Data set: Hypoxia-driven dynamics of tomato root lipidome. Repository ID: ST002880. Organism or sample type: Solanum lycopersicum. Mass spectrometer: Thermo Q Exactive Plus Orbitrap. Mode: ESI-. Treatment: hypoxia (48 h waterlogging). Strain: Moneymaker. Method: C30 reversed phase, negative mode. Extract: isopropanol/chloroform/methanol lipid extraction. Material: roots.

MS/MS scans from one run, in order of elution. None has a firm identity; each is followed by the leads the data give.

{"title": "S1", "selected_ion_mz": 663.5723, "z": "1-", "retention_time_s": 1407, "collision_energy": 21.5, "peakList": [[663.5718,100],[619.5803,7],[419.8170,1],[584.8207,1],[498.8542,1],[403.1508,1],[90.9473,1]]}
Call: Likely inorganic or metal-containing ion.

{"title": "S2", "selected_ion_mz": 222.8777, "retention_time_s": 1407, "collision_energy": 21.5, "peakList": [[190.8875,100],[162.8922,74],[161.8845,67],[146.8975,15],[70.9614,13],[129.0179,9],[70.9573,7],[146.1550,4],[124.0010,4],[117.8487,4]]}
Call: Likely inorganic or metal-containing ion.

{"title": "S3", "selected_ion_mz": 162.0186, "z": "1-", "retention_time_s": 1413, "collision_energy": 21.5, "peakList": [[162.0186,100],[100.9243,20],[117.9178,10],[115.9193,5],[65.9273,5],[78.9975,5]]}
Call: Likely inorganic or metal-containing ion.

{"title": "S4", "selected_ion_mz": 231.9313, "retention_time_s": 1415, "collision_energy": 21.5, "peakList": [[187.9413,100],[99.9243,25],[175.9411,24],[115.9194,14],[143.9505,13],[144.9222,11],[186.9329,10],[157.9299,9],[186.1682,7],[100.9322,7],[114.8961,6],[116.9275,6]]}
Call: Likely inorganic or metal-containing ion.

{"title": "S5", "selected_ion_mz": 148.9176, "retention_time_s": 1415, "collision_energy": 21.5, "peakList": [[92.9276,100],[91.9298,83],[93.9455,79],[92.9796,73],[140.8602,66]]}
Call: Likely inorganic or metal-containing ion.

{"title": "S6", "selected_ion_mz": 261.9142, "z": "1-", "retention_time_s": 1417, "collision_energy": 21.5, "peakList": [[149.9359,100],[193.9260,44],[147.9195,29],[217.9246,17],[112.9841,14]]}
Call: Likely inorganic or metal-containing ion.

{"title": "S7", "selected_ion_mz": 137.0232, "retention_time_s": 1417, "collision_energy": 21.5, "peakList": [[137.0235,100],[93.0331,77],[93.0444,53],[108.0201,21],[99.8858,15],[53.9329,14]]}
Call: Precursor loses CO2 to 93.0331. Formula: undetermined. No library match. The spectrum may be mixed.

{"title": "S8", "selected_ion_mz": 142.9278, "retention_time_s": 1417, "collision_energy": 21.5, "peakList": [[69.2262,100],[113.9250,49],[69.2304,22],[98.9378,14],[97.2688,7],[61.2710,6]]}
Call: Likely inorganic or metal-containing ion. A better scan would help confirm this.

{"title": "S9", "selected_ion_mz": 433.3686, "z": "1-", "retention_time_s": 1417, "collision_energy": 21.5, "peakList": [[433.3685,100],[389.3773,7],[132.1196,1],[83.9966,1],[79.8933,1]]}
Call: Ion formula probably C28H49O3-.

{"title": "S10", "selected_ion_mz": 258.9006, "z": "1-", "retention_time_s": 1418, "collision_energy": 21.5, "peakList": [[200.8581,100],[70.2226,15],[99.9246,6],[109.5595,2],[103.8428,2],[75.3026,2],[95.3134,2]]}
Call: Likely inorganic or metal-containing ion. A better scan would help confirm this.

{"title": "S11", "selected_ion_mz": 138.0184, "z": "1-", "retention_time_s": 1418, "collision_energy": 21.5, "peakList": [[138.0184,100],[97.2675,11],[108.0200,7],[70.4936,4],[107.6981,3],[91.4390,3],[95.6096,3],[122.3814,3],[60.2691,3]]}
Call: Likely inorganic or metal-containing ion. A better scan would help confirm this.

{"title": "S12", "selected_ion_mz": 726.6627, "z": "1-", "retention_time_s": 1418, "collision_energy": 21.5, "peakList": [[680.6558,100,"C43H86NO4- loss of CH2O2"],[71.1373,11],[71.1412,6],[75.6300,5],[424.4181,5],[55.4190,3],[54.5303,3],[231.8875,3],[64.4287,2]]}
Call: The ion is C44H88NO6-. Likely class: Sphingolipids.

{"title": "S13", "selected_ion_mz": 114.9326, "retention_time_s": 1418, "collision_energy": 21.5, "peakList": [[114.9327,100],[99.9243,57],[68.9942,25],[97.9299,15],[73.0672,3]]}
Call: Likely inorganic or metal-containing ion. A better scan would help confirm this.

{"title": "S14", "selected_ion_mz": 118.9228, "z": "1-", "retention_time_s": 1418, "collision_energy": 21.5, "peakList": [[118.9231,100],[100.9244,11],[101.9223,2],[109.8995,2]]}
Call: Likely inorganic or metal-containing ion. A better scan would help confirm this. The spectrum may be mixed.

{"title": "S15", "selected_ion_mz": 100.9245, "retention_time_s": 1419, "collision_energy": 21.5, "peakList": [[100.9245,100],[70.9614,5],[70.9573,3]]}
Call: Likely inorganic or metal-containing ion. The spectrum may be mixed.

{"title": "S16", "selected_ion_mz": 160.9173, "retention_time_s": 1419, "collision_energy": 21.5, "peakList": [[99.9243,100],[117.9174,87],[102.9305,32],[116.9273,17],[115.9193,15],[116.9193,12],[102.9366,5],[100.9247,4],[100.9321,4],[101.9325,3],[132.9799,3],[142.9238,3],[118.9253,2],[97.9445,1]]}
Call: Likely inorganic or metal-containing ion. The spectrum may be mixed.

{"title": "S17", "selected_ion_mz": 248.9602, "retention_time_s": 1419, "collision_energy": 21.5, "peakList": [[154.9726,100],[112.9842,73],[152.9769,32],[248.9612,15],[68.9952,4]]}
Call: Likely inorganic or metal-containing ion.

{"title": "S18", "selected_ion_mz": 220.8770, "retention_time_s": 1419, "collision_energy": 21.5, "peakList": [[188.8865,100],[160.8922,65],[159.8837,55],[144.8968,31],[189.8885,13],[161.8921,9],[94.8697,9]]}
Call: Likely inorganic or metal-containing ion.

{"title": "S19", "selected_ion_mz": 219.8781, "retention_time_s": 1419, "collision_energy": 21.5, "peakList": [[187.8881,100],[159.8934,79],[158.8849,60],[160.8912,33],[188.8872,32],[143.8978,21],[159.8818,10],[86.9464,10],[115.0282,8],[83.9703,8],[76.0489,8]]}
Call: Likely inorganic or metal-containing ion.

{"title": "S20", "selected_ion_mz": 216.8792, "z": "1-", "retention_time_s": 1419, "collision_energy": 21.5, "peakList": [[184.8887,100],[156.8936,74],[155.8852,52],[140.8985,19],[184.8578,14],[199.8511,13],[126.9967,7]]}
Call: Likely inorganic or metal-containing ion.

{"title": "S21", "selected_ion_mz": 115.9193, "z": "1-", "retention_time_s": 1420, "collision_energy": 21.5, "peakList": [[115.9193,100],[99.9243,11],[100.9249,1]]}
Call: Likely inorganic or metal-containing ion. A better scan would help confirm this.

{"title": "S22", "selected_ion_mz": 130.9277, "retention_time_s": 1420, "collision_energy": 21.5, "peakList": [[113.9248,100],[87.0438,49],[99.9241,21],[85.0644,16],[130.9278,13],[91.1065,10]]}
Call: Likely inorganic or metal-containing ion. The spectrum may be mixed.
